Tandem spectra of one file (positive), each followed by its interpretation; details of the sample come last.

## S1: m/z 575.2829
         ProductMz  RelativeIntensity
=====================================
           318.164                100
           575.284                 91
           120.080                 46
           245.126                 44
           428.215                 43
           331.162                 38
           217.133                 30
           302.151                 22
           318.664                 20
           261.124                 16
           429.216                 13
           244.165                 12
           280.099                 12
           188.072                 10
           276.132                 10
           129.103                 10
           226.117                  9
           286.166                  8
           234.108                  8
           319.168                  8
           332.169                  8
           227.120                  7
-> C27H39N6O8+; most likely C27H38N6O8 as [M+H]+. No structure assigned. (p = 0.82). Eluted at 95 s.
Ranked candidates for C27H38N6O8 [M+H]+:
- NC(=O)CCC(NC(=O)C1CCCN1C(=O)C1CCCN1C(=O)C(N)Cc1ccccc1)C(=O)NC(CO)C(=O)O (0.48)
- other (0.52)
Assigned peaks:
- 120.080 = C8H10N+
- 129.103 = C6H13N2O+
- 217.133 = C13H17N2O+
- 226.117 = C10H16N3O3+
- 234.108 = C8H16N3O5+
- 244.165 = C11H22N3O3+
- 575.284 = C27H39N6O8+ (precursor)

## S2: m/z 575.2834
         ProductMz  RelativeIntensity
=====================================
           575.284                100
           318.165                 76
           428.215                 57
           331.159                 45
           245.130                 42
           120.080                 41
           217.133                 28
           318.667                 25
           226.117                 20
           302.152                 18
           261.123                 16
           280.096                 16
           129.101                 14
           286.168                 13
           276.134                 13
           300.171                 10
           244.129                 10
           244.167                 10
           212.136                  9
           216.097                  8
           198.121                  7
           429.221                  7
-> C27H39N6O8+; most likely C27H38N6O8 as [M+H]+. No structure assigned. (p = 0.82). Eluted at 96 s.
Ranked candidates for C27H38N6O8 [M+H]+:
- NC(=O)CCC(NC(=O)C1CCCN1C(=O)C1CCCN1C(=O)C(N)Cc1ccccc1)C(=O)NC(CO)C(=O)O (0.48)
- other (0.52)
Assigned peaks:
- 120.080 = C8H10N+
- 129.101 = C6H13N2O+
- 212.136 = C5H18N5O4+
- 216.097 = C8H14N3O4+
- 217.133 = C13H17N2O+
- 226.117 = C10H16N3O3+
- 244.129 = C10H18N3O4+
- 261.123 = C14H17N2O3+
- 276.134 = C14H18N3O3+
- 280.096 = C17H14NO3+
- 286.168 = C15H20N5O+
- 318.165 = C13H24N3O6+
- 575.284 = C27H39N6O8+ (precursor)

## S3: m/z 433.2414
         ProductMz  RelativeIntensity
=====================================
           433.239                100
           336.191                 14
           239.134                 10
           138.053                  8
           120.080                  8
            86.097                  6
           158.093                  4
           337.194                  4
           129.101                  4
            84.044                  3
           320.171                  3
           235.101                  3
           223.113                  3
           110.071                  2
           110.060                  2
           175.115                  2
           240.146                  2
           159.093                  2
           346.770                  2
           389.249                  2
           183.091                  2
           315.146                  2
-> C20H34N4NaO5+; most likely C20H34N4O5 as [M+Na]+. No structure assigned. This ion alone may not settle the call. (p = 0.72). Eluted at 98 s.
Assigned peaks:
- 84.044 = C4H6NO+
- 86.097 = C5H12N+
- 110.060 = C6H8NO+
- 110.071 = C5H8N3+
- 129.101 = C6H13N2O+
- 183.091 = C12H11N2+
- 223.113 = C16H15O+
- 240.146 = C13H19N3Na+ (C7H15NO5 lost)
- 389.249 = C19H34N4NaO3+ (CO2 lost)
- 433.239 = C20H34N4NaO5+ (precursor)

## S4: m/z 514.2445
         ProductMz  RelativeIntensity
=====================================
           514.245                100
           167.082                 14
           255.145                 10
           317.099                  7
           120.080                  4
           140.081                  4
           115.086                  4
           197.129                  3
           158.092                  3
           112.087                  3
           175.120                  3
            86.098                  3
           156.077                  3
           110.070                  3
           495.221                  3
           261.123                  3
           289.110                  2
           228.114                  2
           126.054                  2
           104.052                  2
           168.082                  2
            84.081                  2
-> C21H36N7O6S+; most likely C21H35N7O6S as [M+H]+. No structure assigned. (p = 0.78). Eluted at 99 s.
Ranked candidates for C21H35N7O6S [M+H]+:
- CSCCC(NC(=O)C1CCC(=O)N1)C(=O)N1CCCC1C(=O)NC(CCCNC(=N)N)C(=O)O (in silico) (0.10)
- other (0.90)
Assigned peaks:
- 84.081 = C5H10N+
- 86.098 = C5H12N+
- 104.052 = C4H10NS+
- 110.070 = C5H8N3+
- 112.087 = C5H10N3+
- 115.086 = C5H11N2O+
- 120.080 = C8H10N+
- 126.054 = C6H8NO2+
- 140.081 = C6H10N3O+
- 158.092 = C6H12N3O2+
- 167.082 = C8H11N2O2+
- 168.082 = C12H10N+
- 197.129 = C10H17N2O2+
- 261.123 = C14H17N2O3+
- 514.245 = C21H36N7O6S+ (precursor)

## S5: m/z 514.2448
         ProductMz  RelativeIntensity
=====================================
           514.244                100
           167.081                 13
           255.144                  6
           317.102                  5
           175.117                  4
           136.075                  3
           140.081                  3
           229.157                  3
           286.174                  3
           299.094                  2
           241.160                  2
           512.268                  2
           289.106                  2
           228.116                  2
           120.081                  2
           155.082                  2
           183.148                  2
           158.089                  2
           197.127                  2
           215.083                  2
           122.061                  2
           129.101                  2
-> C21H36N7O6S+; most likely C21H35N7O6S as [M+H]+. No structure assigned. A better scan would help confirm this. (p = 0.77). Eluted at 100 s.
Assigned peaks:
- 120.081 = C8H10N+
- 129.101 = C6H13N2O+
- 136.075 = C8H10NO+
- 140.081 = C6H10N3O+
- 155.082 = C7H11N2O2+
- 167.081 = C8H11N2O2+
- 175.117 = C6H15N4O2+
- 183.148 = C10H19N2O+
- 197.127 = C10H17N2O2+
- 255.144 = C11H19N4O3+
- 514.244 = C21H36N7O6S+ (precursor)

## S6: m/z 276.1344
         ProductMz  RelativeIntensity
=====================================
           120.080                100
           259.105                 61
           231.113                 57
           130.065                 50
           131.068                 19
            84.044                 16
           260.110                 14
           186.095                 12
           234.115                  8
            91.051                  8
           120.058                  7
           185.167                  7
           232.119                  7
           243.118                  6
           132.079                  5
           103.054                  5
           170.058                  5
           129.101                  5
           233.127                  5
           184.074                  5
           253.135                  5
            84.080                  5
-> [M+H]+ of C14H17N3O3; probably Cyclo(S-Phe-S-Gln), NC(=O)CCC1NC(=O)C(Cc2ccccc2)NC1=O or a near isomer. Likely class: Carboxylic acids and derivatives. (p = 0.72). Eluted at 101 s.
Ranked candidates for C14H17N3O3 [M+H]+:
- Cyclo(S-Phe-S-Gln), NC(=O)CCC1NC(=O)C(Cc2ccccc2)NC1=O (0.72)
- other (0.28)
Assigned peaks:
- 84.044 = C4H6NO+ (C10H12N2O2 lost)
- 84.080 = C5H10N+ (C9H8N2O3 lost)
- 91.051 = C2H7N2O2+ (C12H11NO lost)
- 103.054 = C8H7+ (C6H11N3O3 lost)
- 120.080 = C8H10N+ (C6H8N2O3 lost)
- 129.101 = C6H13N2O+ (C8H5NO2 lost)
- 130.065 = C9H8N+ (C5H10N2O3 lost)
- 132.079 = C9H10N+ (C5H8N2O3 lost)
- 170.058 = C11H8NO+ (C3H10N2O2 lost)
- 184.074 = C12H10NO+ (C2H8N2O2 lost)
- 231.113 = C13H15N2O2+ (CH3NO lost)
- 233.127 = C13H17N2O2+ (HNCO lost)
- 259.105 = C14H15N2O3+ (NH3 lost)

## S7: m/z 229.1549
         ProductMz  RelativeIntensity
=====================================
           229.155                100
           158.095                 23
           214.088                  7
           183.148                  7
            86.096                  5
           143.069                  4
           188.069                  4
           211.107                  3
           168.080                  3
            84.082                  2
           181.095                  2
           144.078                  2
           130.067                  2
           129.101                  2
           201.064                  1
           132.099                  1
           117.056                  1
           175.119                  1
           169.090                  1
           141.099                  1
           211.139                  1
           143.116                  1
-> Best ion formula, uncertain: C11H21N2O3+. A better scan would help confirm this. (p = 0.81). Eluted at 102 s.
Assigned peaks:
- 84.082 = C5H10N+ (C6H11NO3 lost)
- 86.096 = C5H12N+ (C6H9NO3 lost)
- 129.101 = C6H13N2O+ (C5H8O2 lost)
- 143.069 = C7H11O3+ (C4H10N2 lost)
- 158.095 = C11H12N+ (H9NO3 lost)
- 183.148 = C10H19N2O+ (CH2O2 lost)
- 229.155 = C11H21N2O3+ (precursor)

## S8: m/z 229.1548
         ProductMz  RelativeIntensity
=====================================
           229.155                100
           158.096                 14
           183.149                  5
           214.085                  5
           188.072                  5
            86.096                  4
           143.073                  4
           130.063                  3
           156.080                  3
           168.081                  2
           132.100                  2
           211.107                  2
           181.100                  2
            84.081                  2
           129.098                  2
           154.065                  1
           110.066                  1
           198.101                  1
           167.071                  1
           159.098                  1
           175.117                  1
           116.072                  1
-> Best ion formula, uncertain: C11H21N2O3+. A better scan would help confirm this. (p = 0.81). Eluted at 103 s.
Assigned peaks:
- 84.081 = C5H10N+ (C6H11NO3 lost)
- 86.096 = C5H12N+ (C6H9NO3 lost)
- 116.072 = C5H10NO2+ (C6H11NO lost)
- 158.096 = C11H12N+ (H9NO3 lost)
- 183.149 = C10H19N2O+ (CH2O2 lost)
- 229.155 = C11H21N2O3+ (precursor)

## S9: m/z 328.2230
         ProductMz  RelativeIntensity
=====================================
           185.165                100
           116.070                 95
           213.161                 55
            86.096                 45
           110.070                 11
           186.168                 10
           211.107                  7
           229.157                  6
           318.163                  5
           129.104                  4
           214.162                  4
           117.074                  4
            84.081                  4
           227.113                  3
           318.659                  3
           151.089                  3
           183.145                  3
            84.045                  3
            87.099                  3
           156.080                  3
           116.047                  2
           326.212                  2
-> Tentatively Leu-Val-Pro, CC(C)CC(N)C(=O)NC(C(=O)N1CCCC1C(=O)O)C(C)C or a related isomer (C16H29N3O4, [M+H]+). Likely class: Carboxylic acids and derivatives. (p = 0.52). Eluted at 103 s.
Ranked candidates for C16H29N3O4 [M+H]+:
- Ile-Val-Pro, CCC(C)C(N)C(=O)NC(C(=O)N1CCCC1C(=O)O)C(C)C (0.10)
- Val-Ile-Pro, CCC(C)C(NC(=O)C(N)C(C)C)C(=O)N1CCCC1C(=O)O (0.08)
- Leu-Val-Pro, CC(C)CC(N)C(=O)NC(C(=O)N1CCCC1C(=O)O)C(C)C (0.06)
- Val-Leu-Pro, CC(C)CC(NC(=O)C(N)C(C)C)C(=O)N1CCCC1C(=O)O (0.04)
- other (0.72)
Assigned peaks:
- 86.096 = C5H12N+
- 110.070 = C5H8N3+
- 116.070 = C5H10NO2+
- 129.104 = C6H13N2O+ (C10H17NO3 lost)
- 185.165 = C10H21N2O+ (C6H9NO3 lost)
- 211.107 = C10H15N2O3+ (C6H15NO lost)
- 213.161 = C11H21N2O2+ (C5H9NO2 lost)

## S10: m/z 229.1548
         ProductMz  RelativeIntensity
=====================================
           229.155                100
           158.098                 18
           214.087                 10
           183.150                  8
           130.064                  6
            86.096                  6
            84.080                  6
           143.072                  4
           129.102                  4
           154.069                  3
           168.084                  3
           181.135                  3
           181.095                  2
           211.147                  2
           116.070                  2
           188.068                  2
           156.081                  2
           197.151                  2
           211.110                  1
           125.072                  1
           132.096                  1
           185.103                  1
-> C11H21N2O3+; most likely C11H20N2O3 as [M+H]+. No structure assigned. Likely class: Carboxylic acids and derivatives. A better scan would help confirm this. (p = 0.75). Eluted at 104 s.
Assigned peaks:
- 84.080 = C5H10N+ (C6H11NO3 lost)
- 86.096 = C5H12N+ (C6H9NO3 lost)
- 116.070 = C5H10NO2+ (C6H11NO lost)
- 125.072 = C6H9N2O+ (C5H12O2 lost)
- 129.102 = C6H13N2O+ (C5H8O2 lost)
- 130.064 = C9H8N+ (C2H13NO3 lost)
- 158.098 = C11H12N+ (H9NO3 lost)
- 181.095 = C9H13N2O2+ (C2H8O lost)
- 183.150 = C10H19N2O+ (CH2O2 lost)
- 229.155 = C11H21N2O3+ (precursor)

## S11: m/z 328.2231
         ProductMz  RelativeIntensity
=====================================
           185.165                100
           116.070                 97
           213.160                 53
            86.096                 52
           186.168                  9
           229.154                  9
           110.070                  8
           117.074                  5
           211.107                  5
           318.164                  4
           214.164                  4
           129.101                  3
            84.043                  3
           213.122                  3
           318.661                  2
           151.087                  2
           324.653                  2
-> Tentatively Ile-Val-Pro, CCC(C)C(N)C(=O)NC(C(=O)N1CCCC1C(=O)O)C(C)C or a related isomer (C16H29N3O4, [M+H]+). Likely class: Carboxylic acids and derivatives. (p = 0.52). Eluted at 104 s.
Ranked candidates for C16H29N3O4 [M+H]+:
- Val-Leu-Pro, CC(C)CC(NC(=O)C(N)C(C)C)C(=O)N1CCCC1C(=O)O (0.29)
- Val-Ile-Pro, CCC(C)C(NC(=O)C(N)C(C)C)C(=O)N1CCCC1C(=O)O (0.14)
- Ile-Val-Pro, CCC(C)C(N)C(=O)NC(C(=O)N1CCCC1C(=O)O)C(C)C (0.06)
- Leu-Val-Pro, CC(C)CC(N)C(=O)NC(C(=O)N1CCCC1C(=O)O)C(C)C (0.05)
- other (0.46)
Assigned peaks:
- 86.096 = C5H12N+
- 110.070 = C5H8N3+
- 116.070 = C5H10NO2+
- 185.165 = C10H21N2O+ (C6H9NO3 lost)
- 211.107 = C10H15N2O3+ (C6H15NO lost)
- 213.160 = C11H21N2O2+ (C5H9NO2 lost)
- 229.154 = C11H21N2O3+ (C5H9NO lost)

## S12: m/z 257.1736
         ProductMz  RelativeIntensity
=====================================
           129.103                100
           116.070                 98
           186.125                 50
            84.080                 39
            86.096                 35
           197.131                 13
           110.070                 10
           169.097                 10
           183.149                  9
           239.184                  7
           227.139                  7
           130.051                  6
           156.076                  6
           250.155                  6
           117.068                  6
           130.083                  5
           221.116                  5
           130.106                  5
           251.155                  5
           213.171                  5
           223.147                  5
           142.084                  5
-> Low-mass fragments fit 86.096 C5H12N+, 84.080 C5H10N+. Formula: undetermined. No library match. Eluted at 104 s.

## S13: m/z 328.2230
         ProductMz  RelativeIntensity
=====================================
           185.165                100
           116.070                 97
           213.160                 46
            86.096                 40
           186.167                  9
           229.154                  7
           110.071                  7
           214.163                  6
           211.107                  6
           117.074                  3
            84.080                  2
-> Tentatively Leu-Val-Pro, CC(C)CC(N)C(=O)NC(C(=O)N1CCCC1C(=O)O)C(C)C or a related isomer (C16H29N3O4, [M+H]+). Likely class: Carboxylic acids and derivatives. (p = 0.52). Eluted at 105 s.
Ranked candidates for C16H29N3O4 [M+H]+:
- Ile-Val-Pro, CCC(C)C(N)C(=O)NC(C(=O)N1CCCC1C(=O)O)C(C)C (0.10)
- Val-Ile-Pro, CCC(C)C(NC(=O)C(N)C(C)C)C(=O)N1CCCC1C(=O)O (0.08)
- Leu-Val-Pro, CC(C)CC(N)C(=O)NC(C(=O)N1CCCC1C(=O)O)C(C)C (0.06)
- Val-Leu-Pro, CC(C)CC(NC(=O)C(N)C(C)C)C(=O)N1CCCC1C(=O)O (0.04)
- other (0.72)
Assigned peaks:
- 86.096 = C5H12N+
- 110.071 = C5H8N3+
- 116.070 = C5H10NO2+
- 185.165 = C10H21N2O+ (C6H9NO3 lost)
- 211.107 = C10H15N2O3+ (C6H15NO lost)
- 213.160 = C11H21N2O2+ (C5H9NO2 lost)
- 229.154 = C11H21N2O3+ (C5H9NO lost)

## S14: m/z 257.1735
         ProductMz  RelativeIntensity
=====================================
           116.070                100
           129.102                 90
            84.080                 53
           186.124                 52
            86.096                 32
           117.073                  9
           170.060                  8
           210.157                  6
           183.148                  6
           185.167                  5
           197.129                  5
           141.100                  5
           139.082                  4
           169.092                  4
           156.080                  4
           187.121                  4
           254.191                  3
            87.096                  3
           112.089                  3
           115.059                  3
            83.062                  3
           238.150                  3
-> Low-mass fragments fit 86.096 C5H12N+, 84.080 C5H10N+. Formula: undetermined. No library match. Eluted at 105 s.

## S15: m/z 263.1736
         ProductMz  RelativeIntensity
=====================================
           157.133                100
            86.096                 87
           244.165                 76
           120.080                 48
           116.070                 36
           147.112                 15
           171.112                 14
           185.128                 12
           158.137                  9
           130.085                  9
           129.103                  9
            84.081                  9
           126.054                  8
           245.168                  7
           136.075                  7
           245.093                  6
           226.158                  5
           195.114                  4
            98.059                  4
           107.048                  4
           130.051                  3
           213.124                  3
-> Best ion formula, uncertain: C15H23N2O2+. A better scan would help confirm this. (p = 0.60). Eluted at 106 s.
Assigned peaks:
- 84.081 = C5H10N+ (C10H13NO2 lost)
- 86.096 = C5H12N+ (C10H11NO2 lost)
- 98.059 = C5H8NO+ (C10H15NO lost)
- 107.048 = C7H7O+ (C8H16N2O lost)
- 116.070 = C5H10NO2+ (C10H13N lost)
- 120.080 = C8H10N+ (C7H13NO2 lost)
- 126.054 = C6H8NO2+ (C9H15N lost)
- 129.103 = C6H13N2O+ (C9H10O lost)
- 130.085 = C6H12NO2+ (C9H11N lost)
- 136.075 = C8H10NO+ (C7H13NO lost)
- 147.112 = C6H15N2O2+ (C9H8 lost)
- 157.133 = C8H17N2O+ (C7H6O lost)
- 171.112 = C8H15N2O2+ (C7H8 lost)
- 185.128 = C9H17N2O2+ (C6H6 lost)
- 195.114 = C10H15N2O2+ (C5H8 lost)

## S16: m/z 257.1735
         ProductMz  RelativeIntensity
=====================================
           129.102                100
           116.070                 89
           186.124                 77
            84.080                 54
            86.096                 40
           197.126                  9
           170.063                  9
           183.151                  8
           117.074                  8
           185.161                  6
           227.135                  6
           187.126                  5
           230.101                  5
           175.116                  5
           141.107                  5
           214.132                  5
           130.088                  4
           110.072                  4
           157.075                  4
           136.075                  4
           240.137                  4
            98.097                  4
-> Low-mass fragments fit 86.096 C5H12N+, 84.080 C5H10N+. Formula: undetermined. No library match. Eluted at 106 s.

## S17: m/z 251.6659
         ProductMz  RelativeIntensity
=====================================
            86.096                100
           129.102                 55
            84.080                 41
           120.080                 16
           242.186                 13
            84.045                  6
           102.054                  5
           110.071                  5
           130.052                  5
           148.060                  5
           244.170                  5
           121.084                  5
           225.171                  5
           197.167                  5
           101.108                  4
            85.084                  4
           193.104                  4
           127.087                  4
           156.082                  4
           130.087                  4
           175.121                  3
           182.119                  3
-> Formula: undetermined. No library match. Eluted at 106 s.

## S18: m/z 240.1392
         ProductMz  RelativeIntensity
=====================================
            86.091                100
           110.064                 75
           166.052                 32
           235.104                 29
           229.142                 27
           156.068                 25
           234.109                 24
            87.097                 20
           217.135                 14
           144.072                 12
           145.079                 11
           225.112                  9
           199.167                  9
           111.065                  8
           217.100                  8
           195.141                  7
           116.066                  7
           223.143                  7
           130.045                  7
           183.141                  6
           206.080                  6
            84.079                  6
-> Low-mass fragments fit 84.079 C5H10N+. Formula: undetermined. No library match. Eluted at 112 s.

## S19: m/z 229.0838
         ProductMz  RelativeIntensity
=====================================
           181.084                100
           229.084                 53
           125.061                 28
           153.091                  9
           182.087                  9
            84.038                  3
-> Candidate ion formulas, none certain: C14H13O3+ 0.26. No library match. Eluted at 114 s.

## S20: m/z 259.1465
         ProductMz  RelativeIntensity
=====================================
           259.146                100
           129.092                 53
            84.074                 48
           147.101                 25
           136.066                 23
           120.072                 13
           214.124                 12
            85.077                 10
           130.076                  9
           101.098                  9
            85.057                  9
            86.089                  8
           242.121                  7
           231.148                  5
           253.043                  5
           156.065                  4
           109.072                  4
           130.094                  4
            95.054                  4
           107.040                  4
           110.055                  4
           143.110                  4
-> Losses from the precursor: NH3 to 242.121, CH3NO to 214.124. Formula: undetermined. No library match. Eluted at 114 s.

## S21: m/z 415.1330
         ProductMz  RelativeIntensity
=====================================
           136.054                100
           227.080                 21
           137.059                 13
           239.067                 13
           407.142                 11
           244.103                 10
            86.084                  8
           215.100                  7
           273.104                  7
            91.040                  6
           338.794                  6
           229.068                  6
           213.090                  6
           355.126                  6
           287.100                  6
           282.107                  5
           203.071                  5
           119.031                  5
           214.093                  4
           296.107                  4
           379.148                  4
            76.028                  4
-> Candidate ion formulas, none certain: C21H23N2O5S+ 0.34. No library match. Eluted at 122 s.

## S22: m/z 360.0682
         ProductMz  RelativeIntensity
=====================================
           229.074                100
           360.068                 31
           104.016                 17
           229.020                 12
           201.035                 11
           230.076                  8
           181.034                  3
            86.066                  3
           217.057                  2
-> Candidate ion formulas, none certain: C13H18N3O5S2+ 0.25. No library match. Eluted at 142 s.

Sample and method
Source given for the study: Escherichia coli
MS platform: maXis 4G
Study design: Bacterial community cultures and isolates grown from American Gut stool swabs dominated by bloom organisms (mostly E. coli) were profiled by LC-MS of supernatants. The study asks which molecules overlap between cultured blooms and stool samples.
Material: culture supernatant
Medium: tryptic soy broth
Extract: solid-phase extraction, methanol eluate
Project: AMG Bloom Attack
Accession: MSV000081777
